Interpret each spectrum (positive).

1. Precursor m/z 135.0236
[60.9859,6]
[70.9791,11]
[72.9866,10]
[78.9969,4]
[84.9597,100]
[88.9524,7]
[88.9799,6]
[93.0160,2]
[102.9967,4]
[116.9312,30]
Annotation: Likely inorganic or metal-containing ion. Estimated probability 0.80. Observed at 20.5 min.

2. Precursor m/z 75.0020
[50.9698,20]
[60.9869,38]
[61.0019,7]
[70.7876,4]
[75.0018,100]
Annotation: Likely inorganic or metal-containing ion. A better scan would help confirm this. Estimated probability 0.78. Observed at 20.5 min.

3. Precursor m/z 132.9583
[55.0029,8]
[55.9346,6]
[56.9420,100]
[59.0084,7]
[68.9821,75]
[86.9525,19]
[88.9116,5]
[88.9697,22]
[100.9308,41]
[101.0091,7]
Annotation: Likely inorganic or metal-containing ion. Estimated probability 0.80. Observed at 20.5 min.

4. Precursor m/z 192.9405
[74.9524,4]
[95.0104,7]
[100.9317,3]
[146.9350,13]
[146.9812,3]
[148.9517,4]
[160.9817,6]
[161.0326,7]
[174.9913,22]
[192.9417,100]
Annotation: Likely inorganic or metal-containing ion. A better scan would help confirm this. Estimated probability 0.71. Observed at 20.5 min.

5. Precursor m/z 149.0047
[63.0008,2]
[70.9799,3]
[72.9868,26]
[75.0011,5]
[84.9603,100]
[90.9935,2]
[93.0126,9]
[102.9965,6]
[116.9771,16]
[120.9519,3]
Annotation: Likely inorganic or metal-containing ion. Estimated probability 0.80. Observed at 20.6 min.

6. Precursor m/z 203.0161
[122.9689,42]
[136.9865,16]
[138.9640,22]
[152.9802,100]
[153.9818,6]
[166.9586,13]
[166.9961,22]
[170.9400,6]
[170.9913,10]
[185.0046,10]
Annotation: Likely inorganic or metal-containing ion. Estimated probability 0.80. Observed at 20.6 min.

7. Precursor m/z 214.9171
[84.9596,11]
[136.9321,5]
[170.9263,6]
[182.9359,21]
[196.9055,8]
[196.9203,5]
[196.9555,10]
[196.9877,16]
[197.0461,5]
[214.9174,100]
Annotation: Likely inorganic or metal-containing ion. Estimated probability 0.80. Observed at 20.6 min.

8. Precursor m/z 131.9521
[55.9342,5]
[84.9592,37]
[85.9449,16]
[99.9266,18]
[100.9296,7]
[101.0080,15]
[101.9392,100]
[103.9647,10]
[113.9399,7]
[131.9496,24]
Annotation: Likely inorganic or metal-containing ion. Estimated probability 0.80. Observed at 20.6 min.

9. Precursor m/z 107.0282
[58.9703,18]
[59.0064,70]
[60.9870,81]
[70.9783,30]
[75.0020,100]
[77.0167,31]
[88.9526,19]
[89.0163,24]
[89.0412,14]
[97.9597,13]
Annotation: Mass differences fit CH2O to 77.0167, CH4O to 75.0020, C2H6O to 60.9870. No confident formula. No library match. Observed at 20.6 min.

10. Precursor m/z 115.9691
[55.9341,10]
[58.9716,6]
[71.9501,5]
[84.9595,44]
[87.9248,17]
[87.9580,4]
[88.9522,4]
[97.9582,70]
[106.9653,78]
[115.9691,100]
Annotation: Likely inorganic or metal-containing ion. Estimated probability 0.80. Observed at 20.6 min.

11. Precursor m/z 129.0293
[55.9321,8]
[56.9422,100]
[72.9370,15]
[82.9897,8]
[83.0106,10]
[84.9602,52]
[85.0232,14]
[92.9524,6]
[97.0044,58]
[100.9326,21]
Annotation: Likely inorganic or metal-containing ion. A better scan would help confirm this. Estimated probability 0.62. Observed at 20.6 min.

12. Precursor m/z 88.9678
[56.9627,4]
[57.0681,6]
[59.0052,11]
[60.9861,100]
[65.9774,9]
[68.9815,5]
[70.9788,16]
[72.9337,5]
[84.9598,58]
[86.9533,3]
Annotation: Likely inorganic or metal-containing ion. Estimated probability 0.80. Observed at 20.7 min.

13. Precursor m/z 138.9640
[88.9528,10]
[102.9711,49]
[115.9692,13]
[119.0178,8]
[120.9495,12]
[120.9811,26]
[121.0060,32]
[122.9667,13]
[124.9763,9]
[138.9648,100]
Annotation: Likely inorganic or metal-containing ion. Estimated probability 0.80. Observed at 20.7 min.

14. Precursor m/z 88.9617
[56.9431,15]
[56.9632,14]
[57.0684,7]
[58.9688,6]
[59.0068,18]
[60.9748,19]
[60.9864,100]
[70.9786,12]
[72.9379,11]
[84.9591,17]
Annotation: Likely inorganic or metal-containing ion. Estimated probability 0.80. Observed at 20.7 min.

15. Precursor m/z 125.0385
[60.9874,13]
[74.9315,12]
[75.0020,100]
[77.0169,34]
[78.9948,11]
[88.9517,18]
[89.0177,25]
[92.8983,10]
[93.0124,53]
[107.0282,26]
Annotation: Likely aluminium adduct ion: AlC2H10O4+. Estimated probability 0.68. Observed at 20.8 min.

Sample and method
Organism or sample type: Mus musculus
Mass spectrometer: 6545 Q-TOF LC/MS
Study design: Bronchoalveolar lavage fluid from mice with or without induced acute respiratory distress syndrome (ARDS) was profiled by untargeted metabolomics. ARDS mice were treated with engineered extracellular vesicles carrying IL10 or IL4, compared with LPS-only and sham groups and healthy controls.
Material: bronchoalveolar lavage fluid
Latitude and longitude as deposited: 40.00 N, 83.02 W
Treatment: LPS ARDS plus IL4 engineered EVs
Extract: chloroform-methanol-water (1:3:1)
Health: ARDS model
Study: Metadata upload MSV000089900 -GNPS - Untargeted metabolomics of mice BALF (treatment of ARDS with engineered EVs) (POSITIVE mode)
